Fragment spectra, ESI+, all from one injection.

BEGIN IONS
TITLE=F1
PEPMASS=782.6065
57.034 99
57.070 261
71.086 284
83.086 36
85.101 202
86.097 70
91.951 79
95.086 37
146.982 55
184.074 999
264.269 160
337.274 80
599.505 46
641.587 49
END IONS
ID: Fragments with one fitting formula: 86.097 C5H12N+, 85.101 C6H13+, 71.086 C5H11+, 57.070 C4H9+, 57.034 C3H5O+. The spectrum may be mixed. Eluted at 15.0 min. CE 27.5.

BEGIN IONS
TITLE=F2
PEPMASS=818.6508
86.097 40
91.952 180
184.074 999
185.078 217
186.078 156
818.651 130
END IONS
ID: Likely the lipid PC 38:1 (C46H90NO8P, [M+H]+). What was isolated is the M+2 isotope of that ion. Estimated probability 0.75. Eluted at 14.9 min. CE 27.5.

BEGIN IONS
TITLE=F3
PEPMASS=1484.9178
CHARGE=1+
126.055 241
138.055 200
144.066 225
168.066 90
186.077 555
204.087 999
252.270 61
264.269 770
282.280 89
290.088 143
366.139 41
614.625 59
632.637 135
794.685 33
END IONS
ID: Tentatively CCCCCCCCCCCCCC=CC(O)C(COC1OC(CO)C(OC2OC(CO)C(OC3OC(CO)C(O)C(O)C3NC(C)=O)C(OC3(C(=O)O)CC(O)C(NC(=O)CO)C(C(O)C(O)CO)O3)C2O)C(O)C1O)NC(=O)CCCCCCCCCCCCCCCCCCCCCCC or a related isomer (C73H133N3O27, [M+H]+). Class: Sphingolipids. Estimated probability 0.56. Eluted at 14.9 min. CE 27.5.
Annotated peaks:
  290.088 = C11H16NO8+
  282.280 = C18H36NO+
  264.269 = C18H34N+
  252.270 = C17H34N+
  204.087 = C8H14NO5+
  186.077 = C8H12NO4+
  168.066 = C8H10NO3+
  144.066 = C6H10NO3+
  138.055 = C7H8NO2+
  126.055 = C6H8NO2+
Candidates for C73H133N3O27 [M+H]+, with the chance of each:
  CCCCCCCCCCCCCC=CC(O)C(COC1OC(CO)C(OC2OC(CO)C(OC3OC(CO)C(O)C(O)C3NC(C)=O)C(OC3(C(=O)O)CC(O)C(NC(=O)CO)C(C(O)C(O)CO)O3)C2O)C(O)C1O)NC(=O)CCCCCCCCCCCCCCCCCCCCCCC: 0.56
  other: 0.44

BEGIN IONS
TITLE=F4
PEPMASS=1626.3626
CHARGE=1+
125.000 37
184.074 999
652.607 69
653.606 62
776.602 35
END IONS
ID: Lipid SM 42:2;O2 (C47H93N2O6P, [2M+H]+); chains and positions are not fixed. This ion alone may not settle the call. Estimated probability 0.92. Eluted at 14.9 min. CE 27.5.
Annotated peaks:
  184.074 = C5H15NO4P+

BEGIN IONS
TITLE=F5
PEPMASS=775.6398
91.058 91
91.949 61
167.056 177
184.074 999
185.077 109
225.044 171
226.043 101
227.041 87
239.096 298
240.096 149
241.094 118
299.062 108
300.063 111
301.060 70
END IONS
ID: The ion is C44H89NO7P+. What was isolated is the M+1 isotope of that ion. The spectrum may be mixed. Eluted at 15.0 min. CE 27.5.

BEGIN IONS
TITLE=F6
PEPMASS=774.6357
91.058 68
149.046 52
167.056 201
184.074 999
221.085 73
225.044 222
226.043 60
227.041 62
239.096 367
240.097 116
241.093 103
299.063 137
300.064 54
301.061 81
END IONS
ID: Lipid PC O-36:1 (C44H88NO7P, [M+H]+); chains and positions are not fixed. The spectrum may be mixed. Eluted at 15.0 min. CE 27.5.

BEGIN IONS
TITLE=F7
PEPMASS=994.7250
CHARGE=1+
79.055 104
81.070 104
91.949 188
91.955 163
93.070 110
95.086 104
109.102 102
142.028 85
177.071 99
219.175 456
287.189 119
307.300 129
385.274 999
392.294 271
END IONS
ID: Fragments with one fitting formula: 109.102 C8H13+, 95.086 C7H11+, 93.070 C7H9+, 81.070 C6H9+, 79.055 C6H7+. Eluted at 15.0 min. CE 27.5.

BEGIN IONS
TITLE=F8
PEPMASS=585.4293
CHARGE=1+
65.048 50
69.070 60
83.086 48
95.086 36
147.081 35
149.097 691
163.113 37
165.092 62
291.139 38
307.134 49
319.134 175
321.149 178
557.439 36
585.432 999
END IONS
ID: Best ion formula, uncertain: C40H57O3+. Class: Prenol lipids. A better scan would help confirm this. Estimated probability 0.69. Eluted at 15.0 min. CE 27.5.
Annotated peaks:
  585.432 = C40H57O3+ (precursor)
  557.439 = C39H57O2+ loss of CO
  321.149 = C21H21O3+
  319.134 = C21H19O3+
  307.134 = C20H19O3+
  291.139 = C20H19O2+
  165.092 = C10H13O2+
  163.113 = C11H15O+
  149.097 = C10H13O+
  147.081 = C10H11O+
  95.086 = C7H11+
  83.086 = C6H11+
  69.070 = C5H9+
Candidates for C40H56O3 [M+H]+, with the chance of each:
  capsanthin, CC(C=CC=C(C)C=CC(=O)C1(C)CC(O)CC1(C)C)=CC=CC=C(C)C=CC=C(C)C=CC1=C(C)CC(O)CC1(C)C: 0.29
  other: 0.71

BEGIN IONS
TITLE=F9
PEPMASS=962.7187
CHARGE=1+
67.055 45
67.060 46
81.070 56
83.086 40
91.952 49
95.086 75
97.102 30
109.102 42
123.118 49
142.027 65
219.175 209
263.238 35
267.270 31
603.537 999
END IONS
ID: Fragments with one fitting formula: 95.086 C7H11+, 81.070 C6H9+. Eluted at 14.9 min. CE 27.5.

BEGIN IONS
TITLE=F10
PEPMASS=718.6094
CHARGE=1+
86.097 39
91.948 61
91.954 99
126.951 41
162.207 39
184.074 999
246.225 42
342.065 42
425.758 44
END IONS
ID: Best ion formula, uncertain: C41H85NO6P+. A better scan would help confirm this. Estimated probability 0.69. Eluted at 14.8 min. CE 27.5.
Annotated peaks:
  184.074 = C5H15NO4P+

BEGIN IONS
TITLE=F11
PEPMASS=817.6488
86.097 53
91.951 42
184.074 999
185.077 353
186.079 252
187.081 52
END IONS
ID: Lipid PC 38:1 (C46H90NO8P, [M+H]+); chains and positions are not fixed. What was isolated is the M+1 isotope of that ion. Estimated probability 0.93. The spectrum may be mixed. Eluted at 14.8 min. CE 27.5.

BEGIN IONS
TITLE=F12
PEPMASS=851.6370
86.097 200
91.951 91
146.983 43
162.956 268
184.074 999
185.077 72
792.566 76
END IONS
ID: Likely the lipid SM 42:2;O2 (C47H93N2O6P, [M+K]+). This ion alone may not settle the call. Estimated probability 0.88. Eluted at 14.9 min. CE 27.5.
Annotated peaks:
  792.566 = C44H84KNO6P+ loss of C3H9N
  162.956 = C2H5KO4P+
  86.097 = C5H12N+

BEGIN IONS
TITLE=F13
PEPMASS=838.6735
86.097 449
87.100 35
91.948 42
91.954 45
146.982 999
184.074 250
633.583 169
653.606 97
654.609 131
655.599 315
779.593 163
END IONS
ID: Best ion formula, uncertain: C46H94N3NaO6P+. This ion alone may not settle the call. Estimated probability 0.72. The spectrum may be mixed. Eluted at 15.0 min. CE 27.5.
Annotated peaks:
  146.982 = C2H5NaO4P+
  86.097 = C5H12N+

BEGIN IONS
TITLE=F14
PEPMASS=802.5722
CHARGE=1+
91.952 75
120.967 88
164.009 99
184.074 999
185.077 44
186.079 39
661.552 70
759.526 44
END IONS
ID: Best ion formula, uncertain: C45H82NNaO7P+. This ion alone may not settle the call. Estimated probability 0.82. Eluted at 14.8 min. CE 27.5.
Annotated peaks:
  759.526 = C43H77NaO7P+ loss of C2H5N
  661.552 = C43H74NaO3+
  164.009 = C2H8NNaO4P+

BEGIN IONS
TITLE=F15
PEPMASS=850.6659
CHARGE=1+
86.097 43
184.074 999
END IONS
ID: Likely the lipid PC O-42:5 (C50H92NO7P, [M+H]+). Estimated probability 0.89. Eluted at 14.8 min. CE 27.5.
Annotated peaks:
  184.074 = C5H15NO4P+
  86.097 = C5H12N+

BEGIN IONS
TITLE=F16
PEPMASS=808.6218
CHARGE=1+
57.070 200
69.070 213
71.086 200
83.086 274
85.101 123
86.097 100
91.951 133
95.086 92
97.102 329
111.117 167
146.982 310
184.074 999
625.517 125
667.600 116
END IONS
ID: Best ion formula, uncertain: C47H87NO7P+. The call may need more than this one scan. Estimated probability 0.64. Eluted at 14.9 min. CE 27.5.
Annotated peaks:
  184.074 = C5H15NO4P+
  111.117 = C8H15+
  97.102 = C7H13+
  95.086 = C7H11+
  86.097 = C5H12N+
  85.101 = C6H13+
  83.086 = C6H11+
  71.086 = C5H11+
  69.070 = C5H9+
  57.070 = C4H9+

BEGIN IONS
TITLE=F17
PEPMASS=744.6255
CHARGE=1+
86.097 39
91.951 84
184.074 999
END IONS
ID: Tentatively the lipid PC O-35:0 (C43H88NO7P, [M+H-H2O]+). Estimated probability 0.55. Eluted at 14.9 min. CE 27.5.
Annotated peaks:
  184.074 = C5H15NO4P+

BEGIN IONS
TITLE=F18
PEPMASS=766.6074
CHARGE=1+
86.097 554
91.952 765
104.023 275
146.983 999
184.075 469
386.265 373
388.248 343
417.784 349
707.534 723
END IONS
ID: Best ion formula, uncertain: C43H86NNaO6P+. This ion alone may not settle the call. Estimated probability 0.79. Eluted at 14.9 min. CE 27.5.
Annotated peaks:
  707.534 = C40H77NaO6P+ loss of C3H9N
  146.983 = C2H5NaO4P+
  86.097 = C5H12N+

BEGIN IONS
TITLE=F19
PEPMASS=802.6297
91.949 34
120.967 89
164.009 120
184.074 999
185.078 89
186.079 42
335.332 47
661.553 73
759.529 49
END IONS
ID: Likely the lipid PC 37:1 (C45H88NO8P, [M+H]+). Estimated probability 0.72. The spectrum may be mixed. Eluted at 14.8 min. CE 27.5.
Annotated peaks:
  661.553 = C38H78O6P+
  335.332 = C23H43O+
  184.074 = C5H15NO4P+

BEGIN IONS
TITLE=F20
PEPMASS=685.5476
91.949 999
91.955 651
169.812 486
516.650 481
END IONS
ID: Reads as inorganic or metal-containing ion. Estimated probability 0.65. Eluted at 14.9 min. CE 27.5.

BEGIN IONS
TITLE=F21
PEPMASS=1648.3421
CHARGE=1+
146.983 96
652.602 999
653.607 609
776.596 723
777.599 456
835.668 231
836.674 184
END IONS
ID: The ion is C94H186N4NaO12P2+. This ion alone may not settle the call. Much of the strong signal is not assigned to this ion. Eluted at 14.9 min. CE 27.5.

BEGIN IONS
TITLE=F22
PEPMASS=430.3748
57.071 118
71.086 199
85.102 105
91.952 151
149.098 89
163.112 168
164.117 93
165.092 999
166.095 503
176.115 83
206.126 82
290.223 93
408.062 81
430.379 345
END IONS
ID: The ion is C29H49O2+. Class: Prenol lipids. What was isolated is the M+1 isotope of that ion. Estimated probability 0.95. Eluted at 14.9 min. CE 27.5.

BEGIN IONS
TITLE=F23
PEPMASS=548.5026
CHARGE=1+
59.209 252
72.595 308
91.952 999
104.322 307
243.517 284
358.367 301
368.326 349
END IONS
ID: The ion is C35H66NO3+. A better scan would help confirm this. Much of the strong signal is not assigned to this ion. Eluted at 14.8 min. CE 27.5.

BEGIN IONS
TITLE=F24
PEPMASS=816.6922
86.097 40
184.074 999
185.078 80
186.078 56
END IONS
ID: Best ion formula, uncertain: C46H95N3O6P+. This ion alone may not settle the call. Estimated probability 0.79. The spectrum may be mixed. Eluted at 15.0 min. CE 27.5.
Annotated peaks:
  184.074 = C5H15NO4P+
  86.097 = C5H12N+

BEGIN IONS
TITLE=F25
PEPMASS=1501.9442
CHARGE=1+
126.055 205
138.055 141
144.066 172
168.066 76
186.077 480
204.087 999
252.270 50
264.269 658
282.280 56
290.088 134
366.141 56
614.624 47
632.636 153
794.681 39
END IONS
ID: C73H137N4O27+; most likely C73H133N3O27 as [M+NH4]+. No structure assigned. This ion alone may not settle the call. Estimated probability 0.72. Eluted at 14.9 min. CE 27.5.
Annotated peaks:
  366.141 = C14H24NO10+
  290.088 = C11H16NO8+
  282.280 = C18H36NO+
  264.269 = C18H34N+
  252.270 = C17H34N+
  204.087 = C8H14NO5+
  186.077 = C8H12NO4+
  168.066 = C8H10NO3+
  144.066 = C6H10NO3+
  138.055 = C7H8NO2+
  126.055 = C6H8NO2+

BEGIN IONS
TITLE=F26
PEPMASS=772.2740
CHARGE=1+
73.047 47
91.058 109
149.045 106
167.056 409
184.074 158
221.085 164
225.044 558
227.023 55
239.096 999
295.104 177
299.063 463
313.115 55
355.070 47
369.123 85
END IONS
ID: Reads as siloxane background ion. Estimated probability 0.95. Eluted at 15.0 min. CE 27.5.

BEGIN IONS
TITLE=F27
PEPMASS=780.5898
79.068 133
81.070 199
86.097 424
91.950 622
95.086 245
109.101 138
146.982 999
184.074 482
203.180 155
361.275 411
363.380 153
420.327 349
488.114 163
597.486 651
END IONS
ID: Fragments with one fitting formula: 95.086 C7H11+, 86.097 C5H12N+, 81.070 C6H9+. Eluted at 15.0 min. CE 27.5.

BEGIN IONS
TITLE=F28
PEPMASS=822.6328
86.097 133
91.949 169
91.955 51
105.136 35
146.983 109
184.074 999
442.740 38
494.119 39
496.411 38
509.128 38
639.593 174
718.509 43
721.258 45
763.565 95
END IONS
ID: Best ion formula, uncertain: C46H90NNaO7P+. This ion alone may not settle the call. Estimated probability 0.73. Eluted at 14.9 min. CE 27.5.
Annotated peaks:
  763.565 = C43H81NaO7P+ loss of C3H9N
  146.983 = C2H5NaO4P+
  86.097 = C5H12N+

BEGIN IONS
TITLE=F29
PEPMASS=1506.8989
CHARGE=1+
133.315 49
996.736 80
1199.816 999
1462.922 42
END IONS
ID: Tentatively CCCCCCCCCCCCCC=CC(O)C(COC1OC(CO)C(OC2OC(CO)C(OC3OC(CO)C(O)C(O)C3NC(C)=O)C(OC3(C(=O)O)CC(O)C(NC(=O)CO)C(C(O)C(O)CO)O3)C2O)C(O)C1O)NC(=O)CCCCCCCCCCCCCCCCCCCCCCC or a related isomer (C73H133N3O27, [M+Na]+). Estimated probability 0.51. Eluted at 14.9 min. CE 27.5.
Annotated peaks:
  1462.922 = C72H133N3NaO25+ loss of CO2
Candidates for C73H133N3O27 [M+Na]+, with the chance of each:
  CCCCCCCCCCCCCC=CC(O)C(COC1OC(CO)C(OC2OC(CO)C(OC3OC(CO)C(O)C(O)C3NC(C)=O)C(OC3(C(=O)O)CC(O)C(NC(=O)CO)C(C(O)C(O)CO)O3)C2O)C(O)C1O)NC(=O)CCCCCCCCCCCCCCCCCCCCCCC: 0.21
  other: 0.79

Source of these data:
Sample origin: Mus musculus
Acquired on: Thermo Q Exactive Orbitrap
Study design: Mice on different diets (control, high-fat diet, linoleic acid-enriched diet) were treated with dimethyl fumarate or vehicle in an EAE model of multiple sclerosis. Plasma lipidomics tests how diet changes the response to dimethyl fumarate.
Medium: high-fat diet
Treatment: vehicle
Material: blood plasma
This injection: sample source: Plasma; chromatography: Reversed phase; Thermo Acclaim C30 (150 x 2.1mm,3um)
Title: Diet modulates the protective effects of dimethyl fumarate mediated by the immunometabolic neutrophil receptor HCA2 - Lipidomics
